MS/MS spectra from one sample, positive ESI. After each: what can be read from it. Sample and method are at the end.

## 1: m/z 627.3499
451.3171 999 C23H48O6P+
627.3513 413 precursor
452.3170 306
199.0196 149
184.0734 107
624.0330 71
469.3374 69 C23H49O9+
165.0904 57 C10H13O2+
469.3067 53
367.2794 50
434.2913 39
453.3250 37
470.3273 35
452.2229 31
166.0937 26
210.0425 25
323.2535 25
453.2706 24
185.0543 23
433.3082 21
Interpretation: Tentatively the lipid LPI 20:1 (C29H55O12P, [M+H]+). A better scan would help confirm this. Estimated probability 0.54. tR 6.8 min.

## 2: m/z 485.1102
485.1101 999 precursor
199.0198 45
301.0587 41
227.0401 39
225.0450 34
375.1696 27
319.1106 25
299.0610 23
226.0452 23
223.0631 19
300.0600 13
263.0452 13
302.0619 12
184.0725 12 C10H11NNaO+
224.0637 11
483.3272 9
228.0404 8
163.0023 7
159.0307 7
287.0106 6
357.0794 6
303.0609 5
Interpretation: Ion formula probably C23H21F3N2NaO3S+. Another ion of the same compound would help confirm this. Estimated probability 0.87. tR 7.1 min.

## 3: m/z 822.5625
184.0744 999
639.4960 297
395.3115 194
763.4942 191 C43H72O9P+ loss of C3H9N
765.4993 143
452.3109 139
641.5068 123
640.4900 121
146.9826 93 C4H4O4P+
764.5000 83
822.5568 80 precursor
185.0820 65 C9H13O4+
396.3139 59
642.5142 59
639.4103 54 C35H60O8P+
125.0004 47 C2H6O4P+
643.5083 44
453.3216 43 C26H45O6+
767.5060 39
636.4412 31
501.3531 31
395.2516 30
341.3019 29
104.1122 28
762.4388 24
637.4688 22
568.0588 22
766.5042 21
Interpretation: Ion formula probably C46H81NO9P+. A better scan would help confirm this. Estimated probability 0.73. tR 7.5 min.

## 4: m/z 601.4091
149.1348 999
135.1186 937 C10H15+
109.1024 840 C8H13+
407.3603 817
161.1352 755
147.1178 751 C11H15+
187.1495 733 C14H19+
107.0890 713
215.1784 687 C16H23+
175.1498 685 C13H19+
137.1329 632 C10H17+
257.2195 541
189.1678 535
121.1021 504 C9H13+
201.1666 494 C15H21+
163.1470 449 C12H19+
159.1203 441
123.1154 436 C9H15+
229.1949 432 C17H25+
119.0848 427 C9H11+
203.1786 423 C15H23+
95.0853 419 C7H11+
177.1652 411 C13H21+
408.3728 399
173.1347 391 C13H17+
141.0193 374 C6H5O4+
133.1027 372 C10H13+
213.1616 321
Interpretation: Ion formula probably C36H57O7+. A better scan would help confirm this. Estimated probability 0.78. tR 6.9 min.

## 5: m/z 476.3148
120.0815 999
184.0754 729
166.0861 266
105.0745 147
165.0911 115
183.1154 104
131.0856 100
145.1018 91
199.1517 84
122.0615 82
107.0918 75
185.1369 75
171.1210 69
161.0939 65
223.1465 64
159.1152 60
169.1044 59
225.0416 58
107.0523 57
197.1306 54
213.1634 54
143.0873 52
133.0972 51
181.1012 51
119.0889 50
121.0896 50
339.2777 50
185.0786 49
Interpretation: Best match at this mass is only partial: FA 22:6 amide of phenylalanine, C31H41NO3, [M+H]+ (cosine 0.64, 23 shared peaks). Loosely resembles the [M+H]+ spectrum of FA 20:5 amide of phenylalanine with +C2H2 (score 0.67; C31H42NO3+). No confident formula. tR 7.2 min.

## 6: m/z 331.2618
119.0877 999 C9H11+
133.1020 945 C10H13+
147.1195 887
161.1344 838 C12H17+
121.1028 832 C9H13+
331.2610 779 precursor
105.0726 638
145.1021 596 C11H13+
107.0884 574
109.1037 506
95.0883 501
189.1638 483 C14H21+
131.0883 476
175.1516 430
135.1183 408 C10H15+
159.1166 354 C12H15+
203.1812 352 C15H23+
149.1345 258 C11H17+
247.1671 256 C16H23O2+ loss of C6H12
249.1821 249
185.1323 240 C14H17+
187.1494 210 C14H19+
163.1484 205 C12H19+
261.1893 204
173.1301 196
123.1201 176
134.1027 172
117.0695 170 C9H9+
Interpretation: Ion formula probably C22H35O2+. A better scan would help confirm this. Estimated probability 0.90. tR 7.3 min.

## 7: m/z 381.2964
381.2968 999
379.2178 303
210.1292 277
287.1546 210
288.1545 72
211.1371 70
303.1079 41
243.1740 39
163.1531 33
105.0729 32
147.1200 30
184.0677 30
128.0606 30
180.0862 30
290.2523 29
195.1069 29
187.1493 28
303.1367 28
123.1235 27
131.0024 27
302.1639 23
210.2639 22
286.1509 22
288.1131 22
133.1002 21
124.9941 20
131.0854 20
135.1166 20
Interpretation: Ion formula probably C23H41O4+. A better scan would help confirm this. tR 7.1 min.

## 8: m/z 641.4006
465.3682 999 C30H50NaO2+
466.3738 310
217.0324 219
641.3973 136 precursor
469.3623 120 C29H50NaO3+
199.0221 96
467.3661 52
165.0926 45 C10H13O2+
447.3646 31
Interpretation: Ion formula probably C36H58NaO8+. Estimated probability 0.63. tR 6.9 min.

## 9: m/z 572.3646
395.3126 999
396.3130 231
513.2918 126 C25H47NaO7P+ loss of C3H9N
184.0754 62
104.1090 39
397.3160 33
146.9801 28
515.3082 27
514.3016 23
Interpretation: C28H56NNaO7P+; most likely C28H56NO7P as [M+Na]+. No structure assigned. A better scan would help confirm this. Estimated probability 0.72. tR 6.6 min.

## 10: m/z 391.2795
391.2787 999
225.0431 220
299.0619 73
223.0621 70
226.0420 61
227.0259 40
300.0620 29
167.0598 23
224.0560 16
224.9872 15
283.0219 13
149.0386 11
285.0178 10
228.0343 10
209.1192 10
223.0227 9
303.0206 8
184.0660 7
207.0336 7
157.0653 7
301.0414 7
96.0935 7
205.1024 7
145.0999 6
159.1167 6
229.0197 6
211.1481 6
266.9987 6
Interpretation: Reads as siloxane background ion. Estimated probability 0.95. tR 6.6 min.

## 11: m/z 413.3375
133.1024 999 C10H13+
215.1832 995
147.1178 988 C11H15+
109.1049 983
161.1322 974 C12H17+
201.1631 831 C15H21+
135.1198 828
189.1690 757
149.1335 727 C11H17+
159.1167 699 C12H15+
175.1488 657 C13H19+
203.1821 646 C15H23+
173.1333 601 C13H17+
95.0914 587
123.1156 520 C9H15+
107.0849 507 C8H11+
119.0864 447 C9H11+
229.1975 414 C17H25+
121.1042 378
105.0702 362 C8H9+
331.2609 344 C22H35O2+ loss of C6H10
145.1059 337
257.2202 316
243.1901 313
243.2185 311
299.2496 311
184.0794 309
189.1324 302
Interpretation: Ion formula probably C28H45O2+. Estimated probability 0.56. tR 7.3 min.

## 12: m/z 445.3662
165.0914 999 C10H13O2+
205.1224 143 C13H17O2+
191.1079 109 C12H15O2+
166.0958 101
177.0934 96 C11H13O2+
163.1142 91
203.1057 72 C13H15O2+
175.1147 59
149.0925 57
163.0935 48
137.0975 47 C9H13O+
148.0033 36
205.0908 36
275.1913 36
201.1346 36
178.0883 33
243.2010 33
133.1042 33
199.1169 33
443.3031 32
217.1308 31
215.1420 31
189.0902 30
184.0633 28
164.1258 27
427.3641 27
213.1310 27
173.1226 26
Interpretation: Ion formula probably C29H49O3+. Likely class: Prenol lipids. Estimated probability 0.72. tR 7.6 min.
Candidates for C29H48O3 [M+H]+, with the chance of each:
- 0.07 Cc1c(C)c2c(c(C)c1O)CC(=O)C(C)(CCCC(C)CCCC(C)CCCC(C)C)O2
- 0.06 Cc1c(C)c2c(c(C)c1O)CCC(C)(CCCC(C)CCCC(C)CCCC1(C)CO1)O2 (in silico)
- 0.05 Cc1c(C)c2c(c(C)c1O)CCC(C)(CCCC(C)CCCC(C)CCCC(C)C=O)O2 (in silico)
- 0.82 other

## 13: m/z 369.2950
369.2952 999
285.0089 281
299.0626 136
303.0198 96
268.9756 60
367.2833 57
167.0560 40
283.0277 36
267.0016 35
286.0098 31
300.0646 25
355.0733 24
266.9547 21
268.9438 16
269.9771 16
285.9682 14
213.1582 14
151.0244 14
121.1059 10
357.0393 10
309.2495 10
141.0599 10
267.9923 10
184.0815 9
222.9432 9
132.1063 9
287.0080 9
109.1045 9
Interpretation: Reads as siloxane background ion. Estimated probability 0.95. tR 7.1 min.

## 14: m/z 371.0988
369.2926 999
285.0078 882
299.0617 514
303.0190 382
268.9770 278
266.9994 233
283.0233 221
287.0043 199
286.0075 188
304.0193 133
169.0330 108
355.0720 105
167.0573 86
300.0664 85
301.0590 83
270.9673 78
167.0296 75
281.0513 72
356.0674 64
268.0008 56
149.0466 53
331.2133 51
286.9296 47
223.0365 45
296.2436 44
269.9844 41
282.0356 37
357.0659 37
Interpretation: Reads as siloxane background ion. Estimated probability 0.95. tR 7.1 min.

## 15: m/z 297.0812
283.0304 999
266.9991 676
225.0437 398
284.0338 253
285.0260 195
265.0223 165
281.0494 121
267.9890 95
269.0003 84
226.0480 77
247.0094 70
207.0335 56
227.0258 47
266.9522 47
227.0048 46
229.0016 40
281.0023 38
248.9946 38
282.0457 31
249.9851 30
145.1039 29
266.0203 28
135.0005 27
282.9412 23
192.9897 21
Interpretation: Ion formula probably C14H12F3N2O2+. A better scan would help confirm this. Much of the strong signal is not assigned to this ion. tR 7.1 min.

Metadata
Source given for the study: animalia
Instrument: maXis
Preparation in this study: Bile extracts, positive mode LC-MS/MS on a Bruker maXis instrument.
Method: positive mode LC-MS/MS, maXis
Material: bile
Study: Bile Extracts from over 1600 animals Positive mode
Keywords: Bile Acids, Animals, Bile Salts
